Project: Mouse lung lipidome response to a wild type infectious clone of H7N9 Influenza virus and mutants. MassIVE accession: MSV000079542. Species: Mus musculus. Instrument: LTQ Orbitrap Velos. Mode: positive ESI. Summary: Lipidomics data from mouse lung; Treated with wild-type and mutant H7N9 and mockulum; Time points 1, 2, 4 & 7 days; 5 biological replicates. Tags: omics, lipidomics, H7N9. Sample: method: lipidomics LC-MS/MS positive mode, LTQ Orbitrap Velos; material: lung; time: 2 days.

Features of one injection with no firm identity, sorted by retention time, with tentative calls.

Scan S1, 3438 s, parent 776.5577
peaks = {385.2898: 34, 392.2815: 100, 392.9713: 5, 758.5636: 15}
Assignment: The ion is C45H79NO7P+. A better scan would help confirm this.

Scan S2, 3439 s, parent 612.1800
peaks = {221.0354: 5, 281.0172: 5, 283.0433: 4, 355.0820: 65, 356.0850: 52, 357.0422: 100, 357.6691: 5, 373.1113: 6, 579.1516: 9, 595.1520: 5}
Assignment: Reads as siloxane background ion. A better scan would help confirm this.

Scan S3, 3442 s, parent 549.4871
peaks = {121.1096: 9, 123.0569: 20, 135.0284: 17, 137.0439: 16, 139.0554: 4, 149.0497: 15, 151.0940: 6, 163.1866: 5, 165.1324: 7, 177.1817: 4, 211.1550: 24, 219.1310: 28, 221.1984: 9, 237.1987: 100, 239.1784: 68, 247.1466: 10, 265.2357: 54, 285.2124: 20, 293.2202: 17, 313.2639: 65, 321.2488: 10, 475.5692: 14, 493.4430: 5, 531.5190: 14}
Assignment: The ion is C35H65O4+. A better scan would help confirm this.

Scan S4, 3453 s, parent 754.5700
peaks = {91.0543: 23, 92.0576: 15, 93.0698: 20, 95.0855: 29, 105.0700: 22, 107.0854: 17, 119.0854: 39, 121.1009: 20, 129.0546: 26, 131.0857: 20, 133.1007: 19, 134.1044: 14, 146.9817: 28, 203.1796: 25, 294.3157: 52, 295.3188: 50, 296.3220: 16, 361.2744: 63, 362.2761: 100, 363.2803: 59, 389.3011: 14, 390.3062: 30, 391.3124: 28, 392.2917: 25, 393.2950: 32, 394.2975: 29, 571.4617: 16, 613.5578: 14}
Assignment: Low-mass fragments fit 133.1007 C10H13+, 131.0857 C10H11+, 129.0546 C6H9O3+, 121.1009 C9H13+, 119.0854 C9H11+, 107.0854 C8H11+, 105.0700 C8H9+, 95.0855 C7H11+, 93.0698 C7H9+, 91.0543 C7H7+. Possible markers: 91.0543 (benzyl or tropylium). No confident formula. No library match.

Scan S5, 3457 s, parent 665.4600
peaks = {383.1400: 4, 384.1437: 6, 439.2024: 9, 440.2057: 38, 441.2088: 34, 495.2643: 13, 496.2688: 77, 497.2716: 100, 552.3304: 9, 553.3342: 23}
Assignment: Tentative composition C42H64O4P+. The selected precursor is its M+2 isotope peak.

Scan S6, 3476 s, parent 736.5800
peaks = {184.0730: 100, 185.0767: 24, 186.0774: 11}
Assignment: A weak lead: PC O-32:0;O, C40H82NO8P, [M+H]+.
Peak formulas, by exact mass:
  m/z 184.0730 C5H15NO4P+

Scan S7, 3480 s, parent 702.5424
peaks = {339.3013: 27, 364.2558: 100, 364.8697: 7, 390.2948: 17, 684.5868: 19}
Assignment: Tentative composition C39H77NO7P+. A better scan would help confirm this.

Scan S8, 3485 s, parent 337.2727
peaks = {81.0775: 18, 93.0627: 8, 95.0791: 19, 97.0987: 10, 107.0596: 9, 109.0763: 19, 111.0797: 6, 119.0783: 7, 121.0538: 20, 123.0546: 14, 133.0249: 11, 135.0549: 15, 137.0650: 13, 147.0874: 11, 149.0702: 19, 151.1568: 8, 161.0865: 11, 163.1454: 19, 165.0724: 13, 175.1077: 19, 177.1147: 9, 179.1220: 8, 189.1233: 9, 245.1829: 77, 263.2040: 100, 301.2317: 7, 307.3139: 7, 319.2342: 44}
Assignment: The ion is C21H37O3+. A better scan would help confirm this. Some main peaks are unassigned, so the spectrum may be mixed.

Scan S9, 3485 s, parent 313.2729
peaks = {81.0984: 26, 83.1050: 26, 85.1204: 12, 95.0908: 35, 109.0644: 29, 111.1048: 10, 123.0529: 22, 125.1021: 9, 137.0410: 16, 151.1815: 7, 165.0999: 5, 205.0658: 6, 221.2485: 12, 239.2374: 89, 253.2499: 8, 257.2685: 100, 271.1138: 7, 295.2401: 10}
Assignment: Tentative composition C19H37O3+. Some main peaks are unassigned, so the spectrum may be mixed.

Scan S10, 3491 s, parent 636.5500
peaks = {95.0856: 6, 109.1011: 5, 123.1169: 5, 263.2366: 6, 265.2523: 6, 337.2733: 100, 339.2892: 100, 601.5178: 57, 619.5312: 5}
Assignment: Low-mass fragments fit 109.1011 C8H13+, 95.0856 C7H11+. No confident formula. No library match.

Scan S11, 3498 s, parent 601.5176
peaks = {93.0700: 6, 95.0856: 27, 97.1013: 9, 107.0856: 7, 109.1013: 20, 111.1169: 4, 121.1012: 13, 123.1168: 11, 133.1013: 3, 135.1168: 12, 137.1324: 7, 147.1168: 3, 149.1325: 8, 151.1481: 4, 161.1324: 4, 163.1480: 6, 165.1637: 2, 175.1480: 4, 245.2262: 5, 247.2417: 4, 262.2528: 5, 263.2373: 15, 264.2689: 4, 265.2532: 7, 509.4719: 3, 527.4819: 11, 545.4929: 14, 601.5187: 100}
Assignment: Ion C39H69O4+, likely [M+H-H2O]+ of C39H70O5; structure open.
Peak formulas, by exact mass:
  m/z 93.0700 C7H9+
  m/z 95.0856 C7H11+
  m/z 97.1013 C7H13+
  m/z 107.0856 C8H11+
  m/z 109.1013 C8H13+
  m/z 111.1169 C8H15+
  m/z 121.1012 C9H13+
  m/z 123.1168 C9H15+
  m/z 133.1013 C10H13+
  m/z 135.1168 C10H15+
  m/z 137.1324 C10H17+
  m/z 147.1168 C11H15+
  m/z 149.1325 C11H17+
  m/z 151.1481 C11H19+
  m/z 161.1324 C12H17+
  m/z 163.1480 C12H19+
  m/z 165.1637 C12H21+
  m/z 175.1480 C13H19+
  m/z 245.2262 C18H29+
  m/z 247.2417 C18H31+
  m/z 263.2373 C18H31O+
  m/z 265.2532 C18H33O+
  m/z 509.4719 C36H61O+
  m/z 527.4819 C36H63O2+
  m/z 545.4929 C36H65O3+
  m/z 601.5187 precursor

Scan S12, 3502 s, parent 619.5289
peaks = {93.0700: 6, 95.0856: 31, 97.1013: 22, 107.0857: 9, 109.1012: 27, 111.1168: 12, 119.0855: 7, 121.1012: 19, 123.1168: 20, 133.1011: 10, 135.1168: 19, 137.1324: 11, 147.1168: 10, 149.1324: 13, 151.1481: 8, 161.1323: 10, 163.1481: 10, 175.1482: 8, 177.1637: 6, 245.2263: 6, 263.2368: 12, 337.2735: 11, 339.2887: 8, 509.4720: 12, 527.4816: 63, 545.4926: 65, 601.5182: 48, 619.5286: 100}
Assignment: Ion C39H71O5+, likely [M+H]+ of C39H70O5; structure open.
Peak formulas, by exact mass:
  m/z 93.0700 C7H9+
  m/z 95.0856 C7H11+
  m/z 97.1013 C7H13+
  m/z 107.0857 C8H11+
  m/z 109.1012 C8H13+
  m/z 111.1168 C8H15+
  m/z 119.0855 C9H11+
  m/z 121.1012 C9H13+
  m/z 123.1168 C9H15+
  m/z 133.1011 C10H13+
  m/z 135.1168 C10H15+
  m/z 137.1324 C10H17+
  m/z 147.1168 C11H15+
  m/z 149.1324 C11H17+
  m/z 151.1481 C11H19+
  m/z 161.1323 C12H17+
  m/z 163.1481 C12H19+
  m/z 175.1482 C13H19+
  m/z 177.1637 C13H21+
  m/z 245.2263 C18H29+
  m/z 263.2368 C18H31O+
  m/z 337.2735 C21H37O3+
  m/z 339.2887 C21H39O3+
  m/z 509.4720 C36H61O+
  m/z 527.4816 C36H63O2+
  m/z 545.4926 C36H65O3+
  m/z 601.5182 C39H69O4+
  m/z 619.5286 precursor

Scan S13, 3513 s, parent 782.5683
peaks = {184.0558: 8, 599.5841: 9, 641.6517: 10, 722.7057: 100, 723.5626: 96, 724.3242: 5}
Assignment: Tentative composition C44H81NO8P+. Some main peaks are unassigned, so the spectrum may be mixed.

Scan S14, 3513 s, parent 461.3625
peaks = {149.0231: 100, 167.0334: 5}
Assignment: Ion C29H49O4+, likely [M+H]+ of C29H48O4; structure open. A better scan would help confirm this.
Structure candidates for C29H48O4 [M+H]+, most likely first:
  1-O-decyl 2-O-undecyl benzene-1,2-dicarboxylate, CCCCCCCCCCCOC(=O)c1ccccc1C(=O)OCCCCCCCCCC (13%)
  2-henicosoxycarbonylbenzoic acid, CCCCCCCCCCCCCCCCCCCCCOC(=O)c1ccccc1C(=O)O (8%)
  not listed (79%)
Peak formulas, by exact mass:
  m/z 149.0231 C8H5O3+
  m/z 167.0334 C8H7O4+

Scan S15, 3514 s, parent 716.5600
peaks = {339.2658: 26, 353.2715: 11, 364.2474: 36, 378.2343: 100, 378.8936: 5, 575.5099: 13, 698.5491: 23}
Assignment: A weak lead: LPC 32:2, C40H78NO7P, [M+H]+.
Peak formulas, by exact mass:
  m/z 339.2658 C17H40O4P+
  m/z 353.2715 C24H35NO+•
  m/z 364.2474 C21H34NO4+
  m/z 698.5491 C40H77NO6P+

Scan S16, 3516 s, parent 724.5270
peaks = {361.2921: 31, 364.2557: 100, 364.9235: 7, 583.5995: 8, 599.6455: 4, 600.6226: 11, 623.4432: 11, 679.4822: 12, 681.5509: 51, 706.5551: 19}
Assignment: Tentative composition C41H75NO7P+.

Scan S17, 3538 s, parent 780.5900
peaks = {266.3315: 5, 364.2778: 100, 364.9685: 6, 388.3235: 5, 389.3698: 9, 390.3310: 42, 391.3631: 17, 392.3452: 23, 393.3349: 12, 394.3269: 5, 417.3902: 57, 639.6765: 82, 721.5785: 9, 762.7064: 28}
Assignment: Tentative composition C45H83NO7P+.

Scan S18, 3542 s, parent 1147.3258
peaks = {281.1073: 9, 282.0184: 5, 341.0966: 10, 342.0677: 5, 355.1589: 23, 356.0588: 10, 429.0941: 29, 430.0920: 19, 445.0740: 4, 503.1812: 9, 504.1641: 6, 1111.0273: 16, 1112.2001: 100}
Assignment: Tentative composition C54H60NaO26+. Some main peaks are unassigned, so the spectrum may be mixed.

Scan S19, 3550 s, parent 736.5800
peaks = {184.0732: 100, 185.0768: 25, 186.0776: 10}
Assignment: A weak lead: PC O-32:0;O, C40H82NO8P, [M+H]+.
Peak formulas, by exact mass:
  m/z 184.0732 C5H15NO4P+
